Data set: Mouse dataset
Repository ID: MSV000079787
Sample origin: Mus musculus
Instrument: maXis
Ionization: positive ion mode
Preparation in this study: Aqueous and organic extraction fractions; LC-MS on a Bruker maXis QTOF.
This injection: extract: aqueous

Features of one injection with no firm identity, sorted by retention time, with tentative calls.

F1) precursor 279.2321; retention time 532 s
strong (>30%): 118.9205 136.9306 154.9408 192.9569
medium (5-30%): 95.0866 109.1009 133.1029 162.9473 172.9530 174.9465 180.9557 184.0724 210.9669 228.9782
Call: Tentative composition C18H31O2+. A better scan would help confirm this. Some main peaks are unassigned, so the spectrum may be mixed.

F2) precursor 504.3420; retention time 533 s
strong (>30%): 339.2883 445.2671 [C21H43NaO6P+ (C3H9N lost)] 459.2462
medium (5-30%): 104.1075 [C5H14NO+] 146.9818 [C2H5NaO4P+] 195.0017 [C3H9NaO6P+] 313.2732 [C19H37O3+] 441.2366 443.2527 444.2515 446.2715 460.2493 475.2067 504.3400 [C24H52NNaO6P+ (precursor)]
Call: C24H52NNaO6P+; most likely C24H52NO6P as [M+Na]+. No structure assigned.

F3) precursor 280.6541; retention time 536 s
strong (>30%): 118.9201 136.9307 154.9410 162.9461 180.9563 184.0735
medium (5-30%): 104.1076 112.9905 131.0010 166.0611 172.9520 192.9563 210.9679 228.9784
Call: Likely inorganic or metal-containing ion.

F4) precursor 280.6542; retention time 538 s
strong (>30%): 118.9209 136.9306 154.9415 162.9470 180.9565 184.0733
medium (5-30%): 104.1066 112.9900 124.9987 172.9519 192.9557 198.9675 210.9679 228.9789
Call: Likely inorganic or metal-containing ion.

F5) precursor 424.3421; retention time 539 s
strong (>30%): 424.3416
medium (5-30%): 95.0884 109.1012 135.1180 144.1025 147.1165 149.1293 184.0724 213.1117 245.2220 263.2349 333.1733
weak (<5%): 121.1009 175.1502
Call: Small ions: 147.1165 C11H15+, 144.1025 C7H14NO2+, 121.1009 C9H13+, 109.1012 C8H13+. Formula: undetermined. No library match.

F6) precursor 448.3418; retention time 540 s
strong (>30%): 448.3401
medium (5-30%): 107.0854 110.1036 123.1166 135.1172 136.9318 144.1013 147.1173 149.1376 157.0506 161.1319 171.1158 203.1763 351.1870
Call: Tentative composition C27H46NO4+.

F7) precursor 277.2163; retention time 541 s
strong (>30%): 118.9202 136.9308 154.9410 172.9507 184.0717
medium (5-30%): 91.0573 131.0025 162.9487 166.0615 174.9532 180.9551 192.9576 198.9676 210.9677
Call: Formula: undetermined. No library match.

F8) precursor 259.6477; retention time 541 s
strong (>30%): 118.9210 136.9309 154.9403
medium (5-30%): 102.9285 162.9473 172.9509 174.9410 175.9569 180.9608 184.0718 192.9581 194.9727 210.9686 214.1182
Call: Likely inorganic or metal-containing ion.

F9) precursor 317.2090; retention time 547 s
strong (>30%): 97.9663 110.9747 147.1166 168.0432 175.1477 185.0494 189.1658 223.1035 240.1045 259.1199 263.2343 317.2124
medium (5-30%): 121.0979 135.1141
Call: Small ions: 147.1166 C11H15+. Formula: undetermined. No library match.

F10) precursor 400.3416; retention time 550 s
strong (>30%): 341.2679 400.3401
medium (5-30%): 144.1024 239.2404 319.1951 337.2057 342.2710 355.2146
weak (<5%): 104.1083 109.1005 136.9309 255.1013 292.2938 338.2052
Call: The ion is C23H46NO4+.

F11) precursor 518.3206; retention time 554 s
strong (>30%): 184.0728 459.2467 [C21H41NaO7P+ (C3H9N lost)]
medium (5-30%): 95.0853 [C7H11+] 104.1077 [C5H14NO+] 313.2685 314.2802 337.2099 339.2879 460.2470 479.3394 497.3521 504.3407 515.3164 516.3238
Call: Tentative composition C24H50NNaO7P+. Likely class: Glycerophospholipids.

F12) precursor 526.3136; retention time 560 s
strong (>30%): 184.0731 [C5H15NO4P+] 341.3041 [C21H41O3+]
medium (5-30%): 98.9846 [H4O4P+] 155.0100 [C3H8O5P+] 173.0209 [C3H10O6P+] 185.0767 342.3072 354.2989 [C21H40NO3+] 355.3036
weak (<5%): 109.1000 125.0012 267.2672 [C18H35O+] 285.2762 421.2675
Call: Tentatively the lipid LPS 18:0 (C24H48NO9P, [M+H]+).

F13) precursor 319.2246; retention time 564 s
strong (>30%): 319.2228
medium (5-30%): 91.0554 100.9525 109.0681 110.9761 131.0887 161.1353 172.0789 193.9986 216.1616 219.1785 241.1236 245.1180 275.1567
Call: The ion is C18H32NaO3+. Another ion of the same compound would help confirm this.

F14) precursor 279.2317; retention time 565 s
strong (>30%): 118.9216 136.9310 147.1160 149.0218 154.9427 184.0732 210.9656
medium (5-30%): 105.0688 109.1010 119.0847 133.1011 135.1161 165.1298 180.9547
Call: Small ions: 147.1160 C11H15+, 135.1161 C10H15+, 133.1011 C10H13+, 119.0847 C9H11+, 109.1010 C8H13+. Formula: undetermined. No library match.

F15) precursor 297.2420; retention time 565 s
strong (>30%): 105.0687 [C8H9+] 107.0861 [C8H11+] 119.0850 [C9H11+] 147.1171 [C11H15+]
medium (5-30%): 93.0691 [C7H9+] 97.0629 121.1022 131.0831 135.1173 [C10H15+] 153.1260 154.1292 165.1266 [C11H17O+] 167.1417 [C11H19O+] 279.2362
Call: Tentative composition C18H33O3+. Another ion of the same compound would help confirm this.
